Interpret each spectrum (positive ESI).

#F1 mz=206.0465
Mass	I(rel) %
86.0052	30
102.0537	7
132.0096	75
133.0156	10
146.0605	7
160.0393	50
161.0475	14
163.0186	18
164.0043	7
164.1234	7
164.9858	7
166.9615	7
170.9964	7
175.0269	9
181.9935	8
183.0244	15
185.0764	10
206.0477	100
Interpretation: Ion C7H12NO4S+, likely [M+H]+ of C7H11NO4S; structure open. RT = 212 s

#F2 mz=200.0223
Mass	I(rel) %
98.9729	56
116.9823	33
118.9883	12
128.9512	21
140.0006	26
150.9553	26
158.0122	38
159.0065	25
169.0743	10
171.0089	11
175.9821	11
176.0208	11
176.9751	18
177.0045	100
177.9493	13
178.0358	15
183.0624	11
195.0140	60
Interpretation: Reads as calcium adduct ion (CaC6H10NO4+). RT = 212 s

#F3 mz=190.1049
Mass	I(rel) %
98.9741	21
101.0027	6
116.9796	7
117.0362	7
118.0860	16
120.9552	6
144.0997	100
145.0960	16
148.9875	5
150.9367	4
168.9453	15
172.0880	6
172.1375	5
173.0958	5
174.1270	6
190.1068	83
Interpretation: Precursor loses CH2O2 to 144.0997. RT = 213 s

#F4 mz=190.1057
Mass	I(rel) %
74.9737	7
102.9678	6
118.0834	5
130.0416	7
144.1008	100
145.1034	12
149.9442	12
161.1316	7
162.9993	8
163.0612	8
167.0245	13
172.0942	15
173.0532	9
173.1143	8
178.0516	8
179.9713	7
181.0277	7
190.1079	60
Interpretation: Precursor loses H2O to 172.0942, CH2O2 to 144.1008. Candidate ion formulas, none certain: C8H16NO4+ (22% of fragment height). Top candidate: [M+H]+ of C8H15NO4. Under C8H16NO4+: assigned ions: 172.0942 C8H14NO3+, 144.1008 C7H14NO2+. RT = 214 s

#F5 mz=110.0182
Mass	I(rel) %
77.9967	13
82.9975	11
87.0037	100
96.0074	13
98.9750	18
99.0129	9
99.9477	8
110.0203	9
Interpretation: Reads as magnesium adduct ion (MgC2H7O2Na+). RT = 220 s

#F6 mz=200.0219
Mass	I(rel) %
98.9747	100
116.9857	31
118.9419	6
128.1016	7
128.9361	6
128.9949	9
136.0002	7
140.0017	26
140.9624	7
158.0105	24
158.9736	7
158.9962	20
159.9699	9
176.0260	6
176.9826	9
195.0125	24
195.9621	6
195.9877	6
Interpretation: Reads as calcium adduct ion (CaC6H10NO4+). RT = 220 s

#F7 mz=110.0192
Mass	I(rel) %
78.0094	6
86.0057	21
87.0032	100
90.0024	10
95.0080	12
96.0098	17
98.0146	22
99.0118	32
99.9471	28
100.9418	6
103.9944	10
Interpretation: Reads as magnesium adduct ion (MgC2H7O2Na+). RT = 221 s

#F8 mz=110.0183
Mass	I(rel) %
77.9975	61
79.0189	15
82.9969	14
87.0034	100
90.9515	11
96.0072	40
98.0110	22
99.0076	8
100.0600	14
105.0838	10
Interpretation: Reads as magnesium adduct ion (MgC2H7O2Na+). RT = 222 s

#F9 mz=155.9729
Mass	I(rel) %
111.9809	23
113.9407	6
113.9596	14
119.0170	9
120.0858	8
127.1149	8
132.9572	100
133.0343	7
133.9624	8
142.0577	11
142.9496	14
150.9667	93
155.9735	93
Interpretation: Likely inorganic or metal-containing ion. RT = 229 s

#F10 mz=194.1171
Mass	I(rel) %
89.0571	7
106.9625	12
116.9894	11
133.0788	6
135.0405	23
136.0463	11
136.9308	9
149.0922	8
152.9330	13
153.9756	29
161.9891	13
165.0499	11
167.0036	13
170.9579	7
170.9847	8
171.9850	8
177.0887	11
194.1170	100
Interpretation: The ion is C11H16NO2+. This scan alone may not settle the call. RT = 229 s

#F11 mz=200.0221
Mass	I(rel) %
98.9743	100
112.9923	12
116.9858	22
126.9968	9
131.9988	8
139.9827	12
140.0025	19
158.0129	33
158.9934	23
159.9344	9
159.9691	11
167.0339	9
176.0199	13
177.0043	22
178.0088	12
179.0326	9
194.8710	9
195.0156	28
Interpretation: Reads as calcium adduct ion (CaC6H10NO4+). RT = 231 s

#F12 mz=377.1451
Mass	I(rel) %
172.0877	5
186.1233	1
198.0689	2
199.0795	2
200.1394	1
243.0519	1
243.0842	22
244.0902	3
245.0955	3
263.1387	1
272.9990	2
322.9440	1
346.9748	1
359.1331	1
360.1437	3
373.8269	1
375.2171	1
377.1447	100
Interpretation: [M+H]+ of C17H20N4O6; best candidate, uncertain: Riboflavin, Cc1cc2nc3c(=O)[nH]c(=O)nc-3n(CC(O)C(O)C(O)CO)c2cc1C. Likely class: Pteridines and derivatives. RT = 232 s.
Possible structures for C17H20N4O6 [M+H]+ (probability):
Riboflavin, Cc1cc2nc3c(=O)[nH]c(=O)nc-3n(CC(O)C(O)C(O)CO)c2cc1C (0.56)
Cc1ccc2c(nc3c(=O)[nH]c(=O)nc-3n2CC(O)C(O)C(O)CO)c1C (0.11)
Cc1ccc2nc3c(=O)[nH]c(=O)nc-3n(CC(O)C(O)C(O)CO)c2c1C (0.05)
something else (0.28)
Peaks:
377.1447 precursor
359.1331 C17H19N4O5+ (loss of H2O)
263.1387 C14H19N2O3+
199.0795 C7H11N4O3+
198.0689 C4H12N3O6+

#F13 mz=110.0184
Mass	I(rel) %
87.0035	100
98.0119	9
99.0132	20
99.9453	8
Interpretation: Reads as magnesium adduct ion (MgC2H7O2Na+). This scan alone may not settle the call. RT = 237 s

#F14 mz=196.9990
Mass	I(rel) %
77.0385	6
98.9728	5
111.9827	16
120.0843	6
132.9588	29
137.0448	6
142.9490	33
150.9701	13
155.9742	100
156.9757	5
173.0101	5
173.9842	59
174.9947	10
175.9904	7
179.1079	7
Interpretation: Likely inorganic or metal-containing ion. RT = 238 s

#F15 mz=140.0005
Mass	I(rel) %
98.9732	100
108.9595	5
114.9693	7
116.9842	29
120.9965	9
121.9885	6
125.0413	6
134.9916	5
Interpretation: Likely inorganic or metal-containing ion. RT = 240 s

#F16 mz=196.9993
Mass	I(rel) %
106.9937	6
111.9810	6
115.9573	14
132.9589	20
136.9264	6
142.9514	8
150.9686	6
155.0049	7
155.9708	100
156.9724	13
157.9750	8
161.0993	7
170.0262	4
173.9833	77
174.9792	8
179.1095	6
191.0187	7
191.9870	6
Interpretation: Likely inorganic or metal-containing ion. RT = 242 s

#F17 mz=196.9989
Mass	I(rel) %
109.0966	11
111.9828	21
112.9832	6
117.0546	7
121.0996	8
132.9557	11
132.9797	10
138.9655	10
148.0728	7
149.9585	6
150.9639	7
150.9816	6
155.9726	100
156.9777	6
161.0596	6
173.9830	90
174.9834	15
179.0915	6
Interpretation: Likely inorganic or metal-containing ion. RT = 243 s

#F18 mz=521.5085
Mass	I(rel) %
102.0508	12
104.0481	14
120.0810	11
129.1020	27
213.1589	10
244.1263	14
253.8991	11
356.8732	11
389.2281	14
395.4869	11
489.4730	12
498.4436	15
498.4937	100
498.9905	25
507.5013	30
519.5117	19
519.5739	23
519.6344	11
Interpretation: Not annotated. RT = 244 s

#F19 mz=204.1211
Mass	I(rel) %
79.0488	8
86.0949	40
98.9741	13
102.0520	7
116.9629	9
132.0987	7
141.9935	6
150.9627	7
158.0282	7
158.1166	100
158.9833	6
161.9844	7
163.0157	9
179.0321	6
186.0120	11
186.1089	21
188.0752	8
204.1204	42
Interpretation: Ion formula probably C9H18NO4+. Likely class: Carboxylic acids and derivatives. RT = 246 s.
Peaks:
204.1204 precursor
158.1166 C8H16NO2+ (loss of CH2O2)
86.0949 C5H12N+

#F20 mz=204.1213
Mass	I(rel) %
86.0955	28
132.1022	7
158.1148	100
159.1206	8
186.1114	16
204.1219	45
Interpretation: The ion is C9H18NO4+. Likely class: Carboxylic acids and derivatives. This scan alone may not settle the call. RT = 246 s.
Peaks:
204.1219 precursor
186.1114 C9H16NO3+ (loss of H2O)
158.1148 C8H16NO2+ (loss of CH2O2)
86.0955 C5H12N+

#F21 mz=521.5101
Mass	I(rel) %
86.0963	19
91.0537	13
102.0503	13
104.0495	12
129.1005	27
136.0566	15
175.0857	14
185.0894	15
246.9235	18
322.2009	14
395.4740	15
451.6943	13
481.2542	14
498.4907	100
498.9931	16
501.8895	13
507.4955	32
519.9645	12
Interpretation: No annotation. RT = 248 s

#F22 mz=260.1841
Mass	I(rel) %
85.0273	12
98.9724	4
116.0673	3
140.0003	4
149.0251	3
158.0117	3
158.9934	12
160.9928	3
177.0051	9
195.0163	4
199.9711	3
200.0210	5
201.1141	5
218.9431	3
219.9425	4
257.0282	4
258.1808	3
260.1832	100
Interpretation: The ion is C13H26NO4+. This scan alone may not settle the call. RT = 249 s

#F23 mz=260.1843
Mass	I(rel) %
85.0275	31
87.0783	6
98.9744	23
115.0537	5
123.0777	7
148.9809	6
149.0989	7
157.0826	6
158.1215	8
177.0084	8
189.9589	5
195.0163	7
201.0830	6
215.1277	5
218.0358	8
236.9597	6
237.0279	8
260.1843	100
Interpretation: Ion formula probably C13H26NO4+. RT = 250 s

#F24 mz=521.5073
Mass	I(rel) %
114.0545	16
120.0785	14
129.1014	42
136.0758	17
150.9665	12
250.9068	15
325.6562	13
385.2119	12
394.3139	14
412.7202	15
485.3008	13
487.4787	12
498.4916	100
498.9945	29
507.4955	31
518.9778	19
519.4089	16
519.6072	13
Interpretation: Unknown. RT = 251 s

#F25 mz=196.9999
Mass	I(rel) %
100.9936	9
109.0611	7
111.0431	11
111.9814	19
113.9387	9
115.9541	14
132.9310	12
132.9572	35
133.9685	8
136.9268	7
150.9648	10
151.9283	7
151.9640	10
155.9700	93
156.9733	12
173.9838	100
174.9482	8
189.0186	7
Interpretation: Likely inorganic or metal-containing ion. RT = 251 s

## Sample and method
Organism or sample type: Mus musculus
Acquired on: maXis
Title: CalTech murine model autism study
